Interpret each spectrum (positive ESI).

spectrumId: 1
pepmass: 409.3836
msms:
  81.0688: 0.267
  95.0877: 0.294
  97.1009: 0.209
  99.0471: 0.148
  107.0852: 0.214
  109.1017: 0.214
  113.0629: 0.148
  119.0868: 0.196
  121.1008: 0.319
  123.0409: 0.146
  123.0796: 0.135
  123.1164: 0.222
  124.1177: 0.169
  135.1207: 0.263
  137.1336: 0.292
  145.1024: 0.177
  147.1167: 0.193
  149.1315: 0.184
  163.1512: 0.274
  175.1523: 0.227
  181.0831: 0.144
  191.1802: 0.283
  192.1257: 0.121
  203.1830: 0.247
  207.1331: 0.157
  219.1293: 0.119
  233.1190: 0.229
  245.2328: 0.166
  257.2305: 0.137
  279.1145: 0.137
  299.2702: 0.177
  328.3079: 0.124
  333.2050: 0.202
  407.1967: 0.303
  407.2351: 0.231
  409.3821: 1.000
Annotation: Composition C30H49+; not identified further. Much of the strong signal is not assigned to this ion. tR 8.9 min.

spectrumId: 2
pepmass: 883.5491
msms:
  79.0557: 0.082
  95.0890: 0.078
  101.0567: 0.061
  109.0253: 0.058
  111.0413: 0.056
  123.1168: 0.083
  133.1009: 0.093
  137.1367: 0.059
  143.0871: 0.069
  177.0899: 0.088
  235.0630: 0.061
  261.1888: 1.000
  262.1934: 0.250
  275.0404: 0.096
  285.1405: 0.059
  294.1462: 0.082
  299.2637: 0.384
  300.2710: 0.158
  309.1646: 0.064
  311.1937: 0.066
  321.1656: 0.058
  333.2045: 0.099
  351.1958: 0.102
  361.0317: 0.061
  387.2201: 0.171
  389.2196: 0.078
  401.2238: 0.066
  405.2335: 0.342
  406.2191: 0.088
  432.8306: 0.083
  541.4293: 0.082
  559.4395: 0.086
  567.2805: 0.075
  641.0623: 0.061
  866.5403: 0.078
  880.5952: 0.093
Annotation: Small ions: 133.1009 C10H13+, 123.1168 C9H15+. tR 6.3 min.

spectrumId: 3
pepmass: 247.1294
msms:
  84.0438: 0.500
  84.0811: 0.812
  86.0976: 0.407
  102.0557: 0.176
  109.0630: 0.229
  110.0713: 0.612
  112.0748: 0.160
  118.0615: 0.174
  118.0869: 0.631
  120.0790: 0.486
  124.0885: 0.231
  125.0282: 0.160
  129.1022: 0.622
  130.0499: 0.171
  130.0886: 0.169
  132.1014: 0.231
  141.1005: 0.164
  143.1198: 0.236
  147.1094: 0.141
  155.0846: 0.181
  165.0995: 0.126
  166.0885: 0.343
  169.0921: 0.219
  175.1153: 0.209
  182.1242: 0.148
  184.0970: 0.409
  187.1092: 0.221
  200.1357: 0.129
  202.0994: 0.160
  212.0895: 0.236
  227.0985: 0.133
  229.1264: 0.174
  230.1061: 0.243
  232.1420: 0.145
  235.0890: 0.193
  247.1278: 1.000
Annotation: Best ion formula, uncertain: C10H19N2O5+. tR 0.7 min.

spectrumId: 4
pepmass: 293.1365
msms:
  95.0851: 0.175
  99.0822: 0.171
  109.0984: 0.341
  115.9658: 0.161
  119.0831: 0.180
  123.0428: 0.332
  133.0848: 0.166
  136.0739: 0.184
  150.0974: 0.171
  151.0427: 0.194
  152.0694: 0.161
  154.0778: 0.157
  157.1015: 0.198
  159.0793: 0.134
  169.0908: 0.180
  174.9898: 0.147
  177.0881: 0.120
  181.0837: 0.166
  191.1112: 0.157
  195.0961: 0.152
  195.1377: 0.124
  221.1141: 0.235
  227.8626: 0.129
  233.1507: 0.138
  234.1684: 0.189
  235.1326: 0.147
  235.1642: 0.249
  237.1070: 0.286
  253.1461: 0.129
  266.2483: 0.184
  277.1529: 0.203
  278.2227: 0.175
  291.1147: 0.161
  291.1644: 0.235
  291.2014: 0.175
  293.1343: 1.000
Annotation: Best ion formula, uncertain: C14H22NaO5+. tR 9.1 min.

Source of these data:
Species: Eggerthella lenta
MS platform: maXis
Preparation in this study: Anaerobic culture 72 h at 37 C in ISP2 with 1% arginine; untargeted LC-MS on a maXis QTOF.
Setting: anaerobic, 37 C
Medium: ISP2 with 1% arginine
Time: 72 h
Method: maXis
Strain: DSM15644
Title: UCSF E lenta cultures of 30 isolates
